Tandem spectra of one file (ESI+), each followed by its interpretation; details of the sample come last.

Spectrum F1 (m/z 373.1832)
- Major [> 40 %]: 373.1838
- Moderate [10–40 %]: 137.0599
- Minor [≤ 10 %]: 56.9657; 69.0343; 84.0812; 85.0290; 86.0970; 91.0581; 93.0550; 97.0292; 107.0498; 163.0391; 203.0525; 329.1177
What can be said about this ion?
Small ions: 137.0599 C8H9O2+, 107.0498 C7H7O+, 93.0550 C3H9O3+, 86.0970 C5H12N+, 85.0290 C4H5O2+, 84.0812 C5H10N+. Collision energy 27.5.

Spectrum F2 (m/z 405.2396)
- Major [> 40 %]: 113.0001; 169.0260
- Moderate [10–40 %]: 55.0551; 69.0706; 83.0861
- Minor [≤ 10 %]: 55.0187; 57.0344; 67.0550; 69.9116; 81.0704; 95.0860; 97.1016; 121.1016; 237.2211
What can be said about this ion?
Small ions: 97.1016 C7H13+, 83.0861 C6H11+, 81.0704 C6H9+. Tentative formulas, best first: C20H38O6P+ 0.35. Collision energy 27.5.

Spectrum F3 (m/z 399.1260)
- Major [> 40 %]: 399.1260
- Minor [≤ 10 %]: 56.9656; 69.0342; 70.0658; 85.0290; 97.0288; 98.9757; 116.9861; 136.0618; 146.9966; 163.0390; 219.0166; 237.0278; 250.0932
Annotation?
Small ions: 136.0618 C5H6N5+, 97.0288 C5H5O2+, 85.0290 C4H5O2+. Tentative formulas, best first: C14H19N6O8+ 0.20. Collision energy 27.5.

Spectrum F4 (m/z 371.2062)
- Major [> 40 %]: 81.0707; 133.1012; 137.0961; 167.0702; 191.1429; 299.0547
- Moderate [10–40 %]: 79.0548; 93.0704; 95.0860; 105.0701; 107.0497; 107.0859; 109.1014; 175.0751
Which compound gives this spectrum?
Precursor loses C6H12O6 to 191.1429. Small ions: 137.0961 C9H13O+, 133.1012 C10H13+, 109.1014 C8H13+, 107.0859 C8H11+, 107.0497 C7H7O+, 105.0701 C8H9+, 95.0860 C7H11+, 93.0704 C7H9+, 79.0548 C6H7+. Collision energy 27.5.

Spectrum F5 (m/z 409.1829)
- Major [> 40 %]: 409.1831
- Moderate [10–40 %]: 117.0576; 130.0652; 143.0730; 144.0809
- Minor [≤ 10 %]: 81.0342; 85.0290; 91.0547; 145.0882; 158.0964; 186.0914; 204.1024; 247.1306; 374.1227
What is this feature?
Small ions: 158.0964 C11H12N+, 144.0809 C10H10N+, 130.0652 C9H8N+, 85.0290 C4H5O2+. Collision energy 27.5.

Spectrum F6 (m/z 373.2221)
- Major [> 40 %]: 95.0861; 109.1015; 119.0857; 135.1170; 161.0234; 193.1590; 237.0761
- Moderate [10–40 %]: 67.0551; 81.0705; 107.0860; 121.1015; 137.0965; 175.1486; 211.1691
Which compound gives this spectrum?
C19H33O7+; most likely C19H32O7 as [M+H]+. No structure assigned. Class: Fatty Acyls. Collision energy 27.5.
Peak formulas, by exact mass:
67.0551 = C5H7+
81.0705 = C6H9+
95.0861 = C7H11+
107.0860 = C8H11+
109.1015 = C8H13+
119.0857 = C9H11+
121.1015 = C9H13+
135.1170 = C10H15+
137.0965 = C9H13O+
161.0234 = C9H5O3+
175.1486 = C13H19+
193.1590 = C13H21O+
211.1691 = C13H23O2+
Candidates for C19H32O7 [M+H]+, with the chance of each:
CC1=CC(=O)CC(C)(C)C1CCC(C)OC1OC(CO)C(O)C(O)C1O, p=12%
other, p=88%

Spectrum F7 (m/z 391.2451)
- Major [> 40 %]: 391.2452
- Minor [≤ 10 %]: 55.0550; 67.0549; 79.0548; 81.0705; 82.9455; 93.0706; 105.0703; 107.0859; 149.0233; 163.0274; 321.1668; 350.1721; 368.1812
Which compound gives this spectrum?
Best ion formula, uncertain: C21H36NaO5+. Collision energy 27.5.
Peak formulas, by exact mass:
55.0550 = C4H7+
67.0549 = C5H7+
79.0548 = C6H7+
81.0705 = C6H9+
93.0706 = C7H9+
105.0703 = C8H9+
107.0859 = C8H11+
149.0233 = C8H5O3+
321.1668 = C16H26NaO5+ (loss of C5H10)
391.2452 = C21H36NaO5+ precursor

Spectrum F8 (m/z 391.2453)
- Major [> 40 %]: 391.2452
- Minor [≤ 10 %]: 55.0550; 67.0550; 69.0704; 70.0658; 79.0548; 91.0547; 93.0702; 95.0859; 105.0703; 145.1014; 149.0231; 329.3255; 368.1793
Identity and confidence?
Small ions: 149.0231 C8H5O3+, 145.1014 C11H13+, 105.0703 C8H9+, 95.0859 C7H11+, 93.0702 C7H9+, 91.0547 C7H7+, 79.0548 C6H7+, 69.0704 C5H9+. Collision energy 27.5.

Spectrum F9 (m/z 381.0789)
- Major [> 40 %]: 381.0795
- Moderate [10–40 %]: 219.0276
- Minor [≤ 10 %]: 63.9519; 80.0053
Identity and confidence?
Best ion formula, uncertain: C15H18NaO10+. Collision energy 27.5.

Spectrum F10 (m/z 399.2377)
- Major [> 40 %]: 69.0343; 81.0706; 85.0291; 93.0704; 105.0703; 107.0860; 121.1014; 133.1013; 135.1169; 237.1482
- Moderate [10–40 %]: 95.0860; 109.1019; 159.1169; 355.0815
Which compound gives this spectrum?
Small ions: 159.1169 C12H15+, 135.1169 C10H15+, 133.1013 C10H13+, 121.1014 C9H13+, 107.0860 C8H11+, 105.0703 C8H9+, 95.0860 C7H11+, 93.0704 C7H9+. Collision energy 27.5.

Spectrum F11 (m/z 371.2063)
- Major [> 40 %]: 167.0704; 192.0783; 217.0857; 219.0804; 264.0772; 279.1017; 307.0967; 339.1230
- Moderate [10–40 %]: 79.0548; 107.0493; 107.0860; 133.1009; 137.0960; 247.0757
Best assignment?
Best ion formula, uncertain: C19H31O7+. Collision energy 27.5.
Peak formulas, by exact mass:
79.0548 = C6H7+
107.0493 = C7H7O+
107.0860 = C8H11+
133.1009 = C10H13+
137.0960 = C9H13O+
167.0704 = C9H11O3+
192.0783 = C11H12O3+•

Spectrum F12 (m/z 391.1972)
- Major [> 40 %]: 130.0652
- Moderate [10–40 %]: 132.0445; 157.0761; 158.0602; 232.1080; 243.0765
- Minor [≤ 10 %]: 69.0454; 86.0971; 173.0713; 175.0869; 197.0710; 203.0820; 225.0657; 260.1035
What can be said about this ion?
Best ion formula, uncertain: C19H27N4O5+. Collision energy 27.5.
Peak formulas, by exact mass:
69.0454 = C3H5N2+
86.0971 = C5H12N+
130.0652 = C9H8N+
132.0445 = C8H6NO+
157.0761 = C10H9N2+
158.0602 = C10H8NO+
173.0713 = C10H9N2O+
175.0869 = C10H11N2O+
197.0710 = C12H9N2O+
203.0820 = C11H11N2O2+
232.1080 = C12H14N3O2+
243.0765 = C13H11N2O3+
260.1035 = C13H14N3O3+

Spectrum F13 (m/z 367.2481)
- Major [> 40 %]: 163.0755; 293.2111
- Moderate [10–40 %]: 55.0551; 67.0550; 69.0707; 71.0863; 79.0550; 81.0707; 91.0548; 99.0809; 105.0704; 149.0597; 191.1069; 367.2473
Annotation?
C21H35O5+; most likely C21H34O5 as [M+H]+. No structure assigned. Collision energy 27.5.
Peak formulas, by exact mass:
55.0551 = C4H7+
67.0550 = C5H7+
69.0707 = C5H9+
71.0863 = C5H11+
79.0550 = C6H7+
81.0707 = C6H9+
91.0548 = C7H7+
99.0809 = C6H11O+
105.0704 = C8H9+
149.0597 = C9H9O2+
163.0755 = C10H11O2+
191.1069 = C12H15O2+
293.2111 = C18H29O3+ (loss of C3H6O2)
367.2473 = C21H35O5+ precursor

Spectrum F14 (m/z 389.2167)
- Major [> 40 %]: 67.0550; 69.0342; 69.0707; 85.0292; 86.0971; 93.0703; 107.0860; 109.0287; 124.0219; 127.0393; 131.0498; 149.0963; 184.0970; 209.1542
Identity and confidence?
Precursor loses C6H12O6 to 209.1542. Small ions: 149.0963 C10H13O+, 127.0393 C6H7O3+, 109.0287 C6H5O2+, 107.0860 C8H11+, 93.0703 C7H9+. Collision energy 27.5.

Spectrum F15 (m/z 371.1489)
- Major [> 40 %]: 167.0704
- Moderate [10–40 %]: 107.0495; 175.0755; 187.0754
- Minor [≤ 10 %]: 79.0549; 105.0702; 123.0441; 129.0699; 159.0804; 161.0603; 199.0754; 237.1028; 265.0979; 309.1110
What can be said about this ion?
[M+H-H2O]+ of C21H24O7; a weak lead is Simulanol, COc1cc(C2Oc3c(OC)cc(C=CCO)cc3C2CO)cc(OC)c1O or something close to it. Collision energy 27.5.
Peak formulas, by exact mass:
79.0549 = C6H7+
105.0702 = C8H9+
107.0495 = C7H7O+
123.0441 = C7H7O2+
129.0699 = C10H9+
159.0804 = C11H11O+
161.0603 = C10H9O2+
167.0704 = C9H11O3+
175.0755 = C11H11O2+
187.0754 = C12H11O2+
199.0754 = C13H11O2+
Candidates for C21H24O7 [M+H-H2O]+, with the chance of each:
Simulanol, COc1cc(C2Oc3c(OC)cc(C=CCO)cc3C2CO)cc(OC)c1O, p=38%
other, p=62%

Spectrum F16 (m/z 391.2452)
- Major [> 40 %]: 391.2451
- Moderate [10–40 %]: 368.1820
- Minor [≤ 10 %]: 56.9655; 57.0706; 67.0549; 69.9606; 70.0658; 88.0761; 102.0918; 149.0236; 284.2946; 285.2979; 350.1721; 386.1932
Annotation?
Small ions: 102.0918 C5H12NO+, 88.0761 C4H10NO+. Collision energy 27.5.

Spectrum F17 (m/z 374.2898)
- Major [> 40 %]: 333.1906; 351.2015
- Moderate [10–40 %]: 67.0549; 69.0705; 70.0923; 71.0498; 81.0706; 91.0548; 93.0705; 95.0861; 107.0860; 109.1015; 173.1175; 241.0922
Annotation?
Best ion formula, uncertain: C20H40NO5+. Collision energy 27.5.
Peak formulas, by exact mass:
67.0549 = C5H7+
69.0705 = C5H9+
71.0498 = C4H7O+
81.0706 = C6H9+
91.0548 = C7H7+
93.0705 = C7H9+
95.0861 = C7H11+
107.0860 = C8H11+
109.1015 = C8H13+
173.1175 = C9H17O3+

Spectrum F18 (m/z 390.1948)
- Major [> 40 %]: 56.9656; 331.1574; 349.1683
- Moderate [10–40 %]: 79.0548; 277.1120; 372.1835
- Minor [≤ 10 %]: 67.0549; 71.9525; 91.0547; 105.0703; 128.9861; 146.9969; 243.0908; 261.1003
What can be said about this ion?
Small ions: 105.0703 C8H9+, 91.0547 C7H7+, 79.0548 C6H7+. Collision energy 27.5.

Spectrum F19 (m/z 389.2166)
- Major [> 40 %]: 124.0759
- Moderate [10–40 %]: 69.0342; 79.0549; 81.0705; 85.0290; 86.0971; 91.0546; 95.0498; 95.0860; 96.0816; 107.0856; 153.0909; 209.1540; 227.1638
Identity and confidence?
Precursor loses C6H10O5 to 227.1638, C6H12O6 to 209.1540. Small ions: 124.0759 C7H10NO+, 107.0856 C8H11+, 95.0860 C7H11+, 91.0546 C7H7+, 86.0971 C5H12N+, 85.0290 C4H5O2+, 81.0705 C6H9+. Collision energy 27.5.

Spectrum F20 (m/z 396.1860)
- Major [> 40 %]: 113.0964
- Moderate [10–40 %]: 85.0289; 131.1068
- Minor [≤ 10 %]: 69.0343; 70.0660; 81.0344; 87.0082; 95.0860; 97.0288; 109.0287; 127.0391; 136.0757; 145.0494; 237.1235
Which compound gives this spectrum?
Best ion formula, uncertain: C16H30NO10+. Collision energy 27.5.
Peak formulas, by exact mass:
69.0343 = C4H5O+
70.0660 = C4H8N+
81.0344 = C5H5O+
85.0289 = C4H5O2+
87.0082 = C3H3O3+
95.0860 = C7H11+
97.0288 = C5H5O2+
109.0287 = C6H5O2+
113.0964 = C7H13O+
127.0391 = C6H7O3+
131.1068 = C7H15O2+
136.0757 = C8H10NO+
145.0494 = C6H9O4+

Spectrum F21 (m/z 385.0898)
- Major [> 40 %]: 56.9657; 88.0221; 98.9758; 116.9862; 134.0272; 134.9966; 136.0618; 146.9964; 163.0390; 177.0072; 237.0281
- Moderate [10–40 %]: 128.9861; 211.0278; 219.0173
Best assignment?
Small ions: 136.0618 C5H6N5+. Collision energy 27.5.

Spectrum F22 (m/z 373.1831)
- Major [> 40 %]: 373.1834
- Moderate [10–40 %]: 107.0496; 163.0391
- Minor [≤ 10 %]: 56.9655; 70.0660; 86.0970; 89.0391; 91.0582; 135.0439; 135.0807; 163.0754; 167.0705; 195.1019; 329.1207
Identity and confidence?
Small ions: 167.0705 C9H11O3+, 135.0807 C9H11O+, 107.0496 C7H7O+, 89.0391 C7H5+, 86.0970 C5H12N+. Collision energy 27.5.

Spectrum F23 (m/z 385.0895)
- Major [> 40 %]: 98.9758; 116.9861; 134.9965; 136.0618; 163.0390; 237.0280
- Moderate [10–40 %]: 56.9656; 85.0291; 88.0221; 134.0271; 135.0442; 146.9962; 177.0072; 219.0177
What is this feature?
Small ions: 136.0618 C5H6N5+. Collision energy 27.5.

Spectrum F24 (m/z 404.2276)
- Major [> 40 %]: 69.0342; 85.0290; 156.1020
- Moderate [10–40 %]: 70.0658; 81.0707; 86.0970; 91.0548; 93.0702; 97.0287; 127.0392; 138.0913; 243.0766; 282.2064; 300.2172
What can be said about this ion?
Best ion formula, uncertain: C19H34NO8+. Collision energy 27.5.
Peak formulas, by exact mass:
69.0342 = C4H5O+
70.0658 = C4H8N+
81.0707 = C6H9+
85.0290 = C4H5O2+
86.0970 = C5H12N+
91.0548 = C7H7+
93.0702 = C7H9+
97.0287 = C5H5O2+
127.0392 = C6H7O3+
138.0913 = C8H12NO+
156.1020 = C8H14NO2+
282.2064 = C16H28NO3+
300.2172 = C16H30NO4+

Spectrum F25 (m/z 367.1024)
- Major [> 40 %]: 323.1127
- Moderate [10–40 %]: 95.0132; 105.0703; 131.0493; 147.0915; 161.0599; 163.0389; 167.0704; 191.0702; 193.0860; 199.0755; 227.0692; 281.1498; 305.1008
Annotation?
Best ion formula, uncertain: C17H19O9+. Collision energy 27.5.
Peak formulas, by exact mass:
95.0132 = C5H3O2+
105.0703 = C8H9+
131.0493 = C9H7O+
161.0599 = C10H9O2+
163.0389 = C9H7O3+
167.0704 = C9H11O3+
191.0702 = C11H11O3+
193.0860 = C11H13O3+
199.0755 = C13H11O2+
323.1127 = C16H19O7+ (loss of CO2)

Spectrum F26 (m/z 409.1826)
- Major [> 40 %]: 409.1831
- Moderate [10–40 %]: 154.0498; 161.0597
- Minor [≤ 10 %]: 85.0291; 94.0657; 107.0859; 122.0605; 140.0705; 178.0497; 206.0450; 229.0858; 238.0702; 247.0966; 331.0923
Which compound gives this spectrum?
Small ions: 154.0498 C7H8NO3+, 140.0705 C7H10NO2+, 122.0605 C7H8NO+, 107.0859 C8H11+, 94.0657 C6H8N+. Collision energy 27.5.

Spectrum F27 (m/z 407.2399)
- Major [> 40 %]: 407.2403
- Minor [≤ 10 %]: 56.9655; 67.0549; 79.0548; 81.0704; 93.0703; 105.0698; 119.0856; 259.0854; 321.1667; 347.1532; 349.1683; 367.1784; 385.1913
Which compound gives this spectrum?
Best ion formula, uncertain: C21H36NaO6+. Collision energy 27.5.
Peak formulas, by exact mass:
67.0549 = C5H7+
79.0548 = C6H7+
81.0704 = C6H9+
93.0703 = C7H9+
105.0698 = C8H9+
119.0856 = C9H11+
321.1667 = C16H26NaO5+ (loss of C5H10O)
407.2403 = C21H36NaO6+ precursor

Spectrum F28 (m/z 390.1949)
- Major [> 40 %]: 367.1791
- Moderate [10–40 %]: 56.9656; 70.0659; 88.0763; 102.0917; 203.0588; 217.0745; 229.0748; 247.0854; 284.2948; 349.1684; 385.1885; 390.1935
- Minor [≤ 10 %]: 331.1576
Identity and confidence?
Small ions: 102.0917 C5H12NO+, 88.0763 C4H10NO+. Collision energy 27.5.

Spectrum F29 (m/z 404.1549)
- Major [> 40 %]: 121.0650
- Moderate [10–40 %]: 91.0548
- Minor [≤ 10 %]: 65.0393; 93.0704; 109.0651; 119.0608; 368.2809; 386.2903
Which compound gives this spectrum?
C17H26NO10+; most likely C17H22O10 as [M+NH4]+. No structure assigned. Collision energy 27.5.
Peak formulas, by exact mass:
91.0548 = C7H7+
93.0704 = C7H9+
109.0651 = C7H9O+
121.0650 = C8H9O+
Candidates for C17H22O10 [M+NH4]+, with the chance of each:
COc1ccccc1COC1OC(COC(=O)CC(=O)O)C(O)C(O)C1O (in silico), p=17%
other, p=83%

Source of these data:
Organism listed for the study: Morus alba
Acquired on: Q Exactive
Dataset: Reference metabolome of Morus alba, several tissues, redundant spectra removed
